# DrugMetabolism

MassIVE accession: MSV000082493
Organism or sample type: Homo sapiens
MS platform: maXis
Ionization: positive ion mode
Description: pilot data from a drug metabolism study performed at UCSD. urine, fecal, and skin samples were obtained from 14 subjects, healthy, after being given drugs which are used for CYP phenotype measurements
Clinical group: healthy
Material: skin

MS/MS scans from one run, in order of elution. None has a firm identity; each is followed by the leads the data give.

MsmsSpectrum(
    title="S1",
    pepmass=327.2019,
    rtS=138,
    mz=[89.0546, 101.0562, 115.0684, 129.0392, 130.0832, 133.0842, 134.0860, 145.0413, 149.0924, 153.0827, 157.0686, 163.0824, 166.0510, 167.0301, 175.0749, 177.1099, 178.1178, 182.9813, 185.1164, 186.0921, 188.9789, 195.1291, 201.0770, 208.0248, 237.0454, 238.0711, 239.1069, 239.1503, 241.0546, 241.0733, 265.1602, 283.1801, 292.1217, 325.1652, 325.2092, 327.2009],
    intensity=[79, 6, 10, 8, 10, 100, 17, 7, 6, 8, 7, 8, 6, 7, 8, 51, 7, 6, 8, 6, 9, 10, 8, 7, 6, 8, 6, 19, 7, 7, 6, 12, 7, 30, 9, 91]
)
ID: [M+H]+ of C14H30O8; best candidate, uncertain: heptaethylene glycol, OCCOCCOCCOCCOCCOCCOCCO. Likely class: Organooxygen compounds. Estimated probability 0.58.
Peak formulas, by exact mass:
  327.2009: precursor
  239.1503: C10H23O6+ (C4H8O2 lost)
  177.1099: C8H17O4+
  175.0749: C11H11O2+
  133.0842: C6H13O3+
Possible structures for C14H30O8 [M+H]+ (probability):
  heptaethylene glycol, OCCOCCOCCOCCOCCOCCOCCO, p=0.58
  none of these, p=0.42

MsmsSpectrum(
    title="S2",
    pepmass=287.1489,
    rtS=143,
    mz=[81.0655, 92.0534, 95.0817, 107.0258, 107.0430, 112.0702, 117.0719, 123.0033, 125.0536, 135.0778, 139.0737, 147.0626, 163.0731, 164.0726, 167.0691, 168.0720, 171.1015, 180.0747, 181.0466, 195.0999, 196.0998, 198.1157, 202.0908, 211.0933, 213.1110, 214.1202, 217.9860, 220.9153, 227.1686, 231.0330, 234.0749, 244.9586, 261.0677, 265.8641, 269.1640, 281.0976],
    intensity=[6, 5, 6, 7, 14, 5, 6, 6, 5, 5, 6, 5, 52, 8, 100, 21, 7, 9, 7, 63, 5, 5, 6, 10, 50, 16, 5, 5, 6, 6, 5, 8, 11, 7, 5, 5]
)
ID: Tentative composition C14H23O6+. Estimated probability 0.57.
Peak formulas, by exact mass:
  213.1110: C11H17O4+ (C3H6O2 lost)
  211.0933: C11H15O4+ (C3H8O2 lost)
  195.0999: C11H15O3+ (C3H8O3 lost)
  171.1015: C9H15O3+
  167.0691: C9H11O3+
  139.0737: C8H11O2+
Possible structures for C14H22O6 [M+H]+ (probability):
  CCOC(=O)C1C(=O)CC(C)(O)C(C(=O)OCC)C1C, p=0.09
  2,4-bis(ethoxycarbonyl)-2-methylhept-4-enoic acid, CCC=C(CC(C)(C(=O)O)C(=O)OCC)C(=O)OCC, p=0.04
  COc1cc(CCCO)cc(OC)c1OC(CO)CO, p=0.04
  none of these, p=0.83

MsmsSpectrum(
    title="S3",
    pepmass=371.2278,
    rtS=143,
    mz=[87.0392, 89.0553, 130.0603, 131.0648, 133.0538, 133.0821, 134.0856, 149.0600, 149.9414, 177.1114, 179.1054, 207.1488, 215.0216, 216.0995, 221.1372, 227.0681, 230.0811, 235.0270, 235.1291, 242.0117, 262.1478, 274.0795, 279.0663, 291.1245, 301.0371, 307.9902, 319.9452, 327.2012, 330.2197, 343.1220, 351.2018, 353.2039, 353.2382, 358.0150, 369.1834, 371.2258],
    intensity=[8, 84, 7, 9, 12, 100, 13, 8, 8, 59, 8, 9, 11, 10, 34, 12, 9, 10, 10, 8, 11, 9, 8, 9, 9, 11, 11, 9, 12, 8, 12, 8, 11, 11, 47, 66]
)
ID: Ion formula C16H35O9+; adduct and structure open. Much of the strong signal is not assigned to this ion.

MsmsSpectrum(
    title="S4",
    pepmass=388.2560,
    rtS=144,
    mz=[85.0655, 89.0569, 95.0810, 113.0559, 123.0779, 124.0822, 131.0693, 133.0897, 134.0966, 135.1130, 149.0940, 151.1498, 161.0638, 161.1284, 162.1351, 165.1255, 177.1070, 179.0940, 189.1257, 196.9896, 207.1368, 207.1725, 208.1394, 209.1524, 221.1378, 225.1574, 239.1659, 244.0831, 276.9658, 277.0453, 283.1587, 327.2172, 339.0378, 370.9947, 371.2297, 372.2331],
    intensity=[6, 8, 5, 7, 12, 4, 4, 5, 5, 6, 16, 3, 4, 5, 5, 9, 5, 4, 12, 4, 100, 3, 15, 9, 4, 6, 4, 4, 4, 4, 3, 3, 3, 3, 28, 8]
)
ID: [M+NH4]+ of C16H34O9, probably Octaethylene glycol, OCCOCCOCCOCCOCCOCCOCCOCCO. Likely class: Organooxygen compounds. A better scan would help confirm this. Estimated probability 0.83.
Peak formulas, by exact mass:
  371.2297: C16H35O9+ (NH3 lost)
  209.1524: C13H21O2+
  207.1368: C13H19O2+
  189.1257: C13H17O+
  165.1255: C11H17O+
  149.0940: C10H13O+
  131.0693: C6H11O3+
  85.0655: C5H9O+
Possible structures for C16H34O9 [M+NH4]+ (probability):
  Octaethylene glycol, OCCOCCOCCOCCOCCOCCOCCOCCO, p=0.83
  none of these, p=0.17

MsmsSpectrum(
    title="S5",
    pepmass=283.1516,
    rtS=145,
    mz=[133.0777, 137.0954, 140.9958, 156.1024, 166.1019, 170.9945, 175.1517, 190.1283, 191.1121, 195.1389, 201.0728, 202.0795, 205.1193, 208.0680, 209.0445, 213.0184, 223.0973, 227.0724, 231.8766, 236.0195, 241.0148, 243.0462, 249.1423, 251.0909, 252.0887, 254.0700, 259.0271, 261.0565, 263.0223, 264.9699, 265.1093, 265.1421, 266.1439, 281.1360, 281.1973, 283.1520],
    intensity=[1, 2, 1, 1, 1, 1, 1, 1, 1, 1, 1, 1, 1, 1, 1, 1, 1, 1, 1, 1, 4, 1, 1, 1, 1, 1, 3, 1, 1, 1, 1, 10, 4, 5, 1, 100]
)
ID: Tentative composition C15H23O5+. A better scan would help confirm this.

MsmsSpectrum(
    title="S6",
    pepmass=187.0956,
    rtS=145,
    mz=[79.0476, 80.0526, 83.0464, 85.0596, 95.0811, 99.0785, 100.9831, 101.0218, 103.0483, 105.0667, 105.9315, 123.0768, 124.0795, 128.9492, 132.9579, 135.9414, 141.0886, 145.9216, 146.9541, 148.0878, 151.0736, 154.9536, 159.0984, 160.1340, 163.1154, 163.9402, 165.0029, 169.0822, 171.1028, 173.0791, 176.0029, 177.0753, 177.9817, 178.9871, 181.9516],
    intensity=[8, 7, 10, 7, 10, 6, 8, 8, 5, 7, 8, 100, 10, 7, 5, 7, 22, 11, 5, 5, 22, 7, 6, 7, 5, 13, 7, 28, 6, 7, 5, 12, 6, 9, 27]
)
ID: Neutral losses: 2 H2O to 151.0736, CH2O2 to 141.0886.

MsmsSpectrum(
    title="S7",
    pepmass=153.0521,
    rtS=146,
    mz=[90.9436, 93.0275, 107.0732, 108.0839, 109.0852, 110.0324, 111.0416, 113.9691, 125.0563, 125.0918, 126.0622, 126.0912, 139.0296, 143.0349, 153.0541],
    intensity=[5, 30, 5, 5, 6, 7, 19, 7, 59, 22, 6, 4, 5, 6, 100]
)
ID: Neutral losses: CO to 125.0563, C2H2O to 111.0416.

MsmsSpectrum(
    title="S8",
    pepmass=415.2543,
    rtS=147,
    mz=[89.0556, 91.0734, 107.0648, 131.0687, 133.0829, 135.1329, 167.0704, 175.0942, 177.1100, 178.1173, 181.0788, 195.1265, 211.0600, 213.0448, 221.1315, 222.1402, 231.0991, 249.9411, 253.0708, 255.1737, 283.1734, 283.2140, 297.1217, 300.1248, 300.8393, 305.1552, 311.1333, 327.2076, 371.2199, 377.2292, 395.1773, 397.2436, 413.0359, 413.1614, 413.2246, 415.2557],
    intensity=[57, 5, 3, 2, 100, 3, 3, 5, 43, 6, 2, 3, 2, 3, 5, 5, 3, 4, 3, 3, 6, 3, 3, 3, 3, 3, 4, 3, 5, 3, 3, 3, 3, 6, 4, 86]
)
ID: Ion formula C18H39O10+; adduct and structure open. A better scan would help confirm this. Much of the strong signal is not assigned to this ion.
